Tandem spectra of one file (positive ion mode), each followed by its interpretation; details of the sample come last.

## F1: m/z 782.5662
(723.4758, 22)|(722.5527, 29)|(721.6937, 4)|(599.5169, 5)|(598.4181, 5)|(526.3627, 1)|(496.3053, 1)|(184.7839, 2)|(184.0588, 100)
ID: Ion formula probably C44H81NO8P+. Eluted at 18.9 min.

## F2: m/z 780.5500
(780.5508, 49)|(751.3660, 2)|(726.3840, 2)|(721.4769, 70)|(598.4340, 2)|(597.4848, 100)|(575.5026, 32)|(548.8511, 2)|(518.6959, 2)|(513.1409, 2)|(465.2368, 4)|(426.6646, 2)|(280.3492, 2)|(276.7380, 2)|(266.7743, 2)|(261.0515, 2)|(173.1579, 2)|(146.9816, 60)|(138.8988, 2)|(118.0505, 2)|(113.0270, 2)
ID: C42H80NNaO8P+; most likely C42H80NO8P as [M+Na]+. No structure assigned. Class: Glycerophospholipids. Confidence 0.82. Eluted at 18.9 min.
Annotated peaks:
- 780.5508 C42H80NNaO8P+ precursor
- 721.4769 C39H71NaO8P+ (loss of C3H9N)
- 465.2368 C23H39NaO6P+
- 146.9816 C2H5NaO4P+

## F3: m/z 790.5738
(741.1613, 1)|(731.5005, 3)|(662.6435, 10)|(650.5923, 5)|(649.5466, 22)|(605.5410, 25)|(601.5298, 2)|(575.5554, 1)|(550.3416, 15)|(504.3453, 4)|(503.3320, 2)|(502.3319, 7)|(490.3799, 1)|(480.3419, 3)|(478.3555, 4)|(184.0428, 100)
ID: Ion formula probably C46H81NO7P+. A better scan would help confirm this. Confidence 0.77. Eluted at 19.1 min.
Annotated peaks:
- 550.3416 C31H51O6P+•
- 504.3453 C26H51NO6P+

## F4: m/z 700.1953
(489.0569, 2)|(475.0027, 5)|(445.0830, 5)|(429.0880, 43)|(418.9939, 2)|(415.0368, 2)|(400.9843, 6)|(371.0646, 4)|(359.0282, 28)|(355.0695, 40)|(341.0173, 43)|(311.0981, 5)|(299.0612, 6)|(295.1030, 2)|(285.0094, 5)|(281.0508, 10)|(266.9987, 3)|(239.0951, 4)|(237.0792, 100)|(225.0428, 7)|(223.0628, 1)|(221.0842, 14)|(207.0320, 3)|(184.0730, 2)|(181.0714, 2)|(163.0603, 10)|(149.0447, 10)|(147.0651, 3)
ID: Reads as siloxane background ion. Confidence 0.95. Eluted at 19.4 min.

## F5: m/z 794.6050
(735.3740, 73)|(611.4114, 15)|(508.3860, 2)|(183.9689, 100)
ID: Ion formula probably C46H85NO7P+. A better scan would help confirm this. Some main peaks are unassigned, so the spectrum may be mixed. Eluted at 20.0 min.

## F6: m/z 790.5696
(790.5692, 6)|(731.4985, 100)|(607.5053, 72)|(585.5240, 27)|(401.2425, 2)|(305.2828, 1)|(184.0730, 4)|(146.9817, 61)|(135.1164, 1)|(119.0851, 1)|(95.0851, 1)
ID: C44H82NNaO7P+; most likely C44H82NO7P as [M+Na]+. No structure assigned. Class: Glycerophospholipids. Confidence 0.76. Eluted at 20.1 min.
Annotated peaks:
- 790.5692 C44H82NNaO7P+ precursor
- 731.4985 C41H73NaO7P+ (loss of C3H9N)
- 585.5240 C39H69O3+
- 146.9817 C2H5NaO4P+

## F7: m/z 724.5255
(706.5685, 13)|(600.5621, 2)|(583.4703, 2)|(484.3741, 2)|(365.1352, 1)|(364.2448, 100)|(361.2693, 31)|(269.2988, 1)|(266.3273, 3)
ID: Ion formula probably C41H75NO7P+. Eluted at 20.3 min.

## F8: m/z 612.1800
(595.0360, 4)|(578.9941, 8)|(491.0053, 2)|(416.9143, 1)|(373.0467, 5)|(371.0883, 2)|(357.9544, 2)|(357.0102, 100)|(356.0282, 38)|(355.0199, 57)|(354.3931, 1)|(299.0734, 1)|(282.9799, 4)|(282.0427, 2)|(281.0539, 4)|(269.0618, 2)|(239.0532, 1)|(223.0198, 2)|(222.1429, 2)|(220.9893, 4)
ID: Reads as siloxane background ion. A better scan would help confirm this. Confidence 0.93. Eluted at 20.4 min.

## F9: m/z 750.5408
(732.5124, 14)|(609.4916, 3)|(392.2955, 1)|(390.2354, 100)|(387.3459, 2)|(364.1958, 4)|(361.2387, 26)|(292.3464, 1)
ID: Ion formula probably C43H77NO7P+. A better scan would help confirm this. Confidence 0.70. Eluted at 20.4 min.

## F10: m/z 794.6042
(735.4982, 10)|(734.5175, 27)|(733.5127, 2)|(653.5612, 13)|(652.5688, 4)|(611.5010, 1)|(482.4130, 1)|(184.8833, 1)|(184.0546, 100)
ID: Ion formula probably C46H85NO7P+. A better scan would help confirm this. Some main peaks are unassigned, so the spectrum may be mixed. Eluted at 20.7 min.

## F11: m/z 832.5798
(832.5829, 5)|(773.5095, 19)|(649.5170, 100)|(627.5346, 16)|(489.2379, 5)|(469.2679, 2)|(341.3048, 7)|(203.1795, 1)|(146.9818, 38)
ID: Tentatively the lipid PC 38:4 (C46H84NO8P, [M+Na]+). Confidence 0.50. Eluted at 20.8 min.
Annotated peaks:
- 832.5829 C46H84NNaO8P+ precursor
- 773.5095 C43H75NaO8P+ (loss of C3H9N)
- 489.2379 C25H39NaO6P+
- 341.3048 C21H41O3+
- 146.9818 C2H5NaO4P+

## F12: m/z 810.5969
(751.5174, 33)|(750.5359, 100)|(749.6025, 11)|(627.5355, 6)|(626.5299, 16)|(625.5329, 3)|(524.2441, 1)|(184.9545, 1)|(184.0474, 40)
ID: Ion formula probably C46H85NO8P+. A better scan would help confirm this. Eluted at 20.9 min.

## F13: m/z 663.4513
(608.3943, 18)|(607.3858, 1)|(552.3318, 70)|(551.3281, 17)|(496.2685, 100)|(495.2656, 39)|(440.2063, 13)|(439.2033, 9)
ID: [M+H]+ of C42H63O4P, probably Tris(2,4-di-tert-butylphenyl)phosphate, CC(C)(C)c1ccc(OP(=O)(Oc2ccc(C(C)(C)C)cc2C(C)(C)C)Oc2ccc(C(C)(C)C)cc2C(C)(C)C)c(C(C)(C)C)c1. Eluted at 21.0 min.

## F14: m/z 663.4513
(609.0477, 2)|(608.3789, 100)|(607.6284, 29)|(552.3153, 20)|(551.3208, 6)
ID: Composition C42H64O4P+; not identified further. A better scan would help confirm this. Some main peaks are unassigned, so the spectrum may be mixed. Eluted at 21.0 min.

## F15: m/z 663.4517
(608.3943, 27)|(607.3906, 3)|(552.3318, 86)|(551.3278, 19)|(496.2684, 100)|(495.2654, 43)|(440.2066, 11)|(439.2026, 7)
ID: [M+H]+ of C42H63O4P, probably Tris(2,4-di-tert-butylphenyl)phosphate, CC(C)(C)c1ccc(OP(=O)(Oc2ccc(C(C)(C)C)cc2C(C)(C)C)Oc2ccc(C(C)(C)C)cc2C(C)(C)C)c(C(C)(C)C)c1. Eluted at 21.2 min.

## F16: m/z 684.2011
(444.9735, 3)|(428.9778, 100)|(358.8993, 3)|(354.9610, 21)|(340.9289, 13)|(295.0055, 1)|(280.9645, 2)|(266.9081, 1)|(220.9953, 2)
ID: Reads as siloxane background ion. A better scan would help confirm this. Confidence 0.93. Eluted at 21.5 min.

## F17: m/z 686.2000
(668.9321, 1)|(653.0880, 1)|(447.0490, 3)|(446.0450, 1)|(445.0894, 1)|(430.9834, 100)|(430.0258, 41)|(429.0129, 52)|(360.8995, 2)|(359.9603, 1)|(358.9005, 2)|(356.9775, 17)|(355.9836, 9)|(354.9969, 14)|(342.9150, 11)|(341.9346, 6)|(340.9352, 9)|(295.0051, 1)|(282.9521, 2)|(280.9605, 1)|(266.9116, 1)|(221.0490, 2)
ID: Reads as siloxane background ion. A better scan would help confirm this. Confidence 0.93. Eluted at 21.5 min.

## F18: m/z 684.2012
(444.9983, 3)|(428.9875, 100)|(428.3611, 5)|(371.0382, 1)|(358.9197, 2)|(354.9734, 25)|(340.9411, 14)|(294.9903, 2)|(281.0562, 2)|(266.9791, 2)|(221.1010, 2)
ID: Reads as siloxane background ion. A better scan would help confirm this. Confidence 0.93. Eluted at 21.7 min.

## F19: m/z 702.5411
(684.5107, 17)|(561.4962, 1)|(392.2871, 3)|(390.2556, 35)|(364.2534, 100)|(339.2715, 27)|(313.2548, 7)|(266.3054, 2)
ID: Ion formula probably C39H77NO7P+. Class: Glycerophospholipids. A better scan would help confirm this. Confidence 0.82. Eluted at 21.7 min.
Annotated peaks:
- 684.5107 C39H73O7P+•

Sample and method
Source: Homo sapiens
MS platform: LTQ Velos ETD
Study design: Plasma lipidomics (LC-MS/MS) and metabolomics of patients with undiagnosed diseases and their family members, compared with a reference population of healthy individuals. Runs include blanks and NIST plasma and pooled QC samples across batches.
Sample: clinical group: undiagnosed disease network participant (proband or relative); method: LC-MS/MS lipidomics, positive mode; material: blood plasma
Dataset: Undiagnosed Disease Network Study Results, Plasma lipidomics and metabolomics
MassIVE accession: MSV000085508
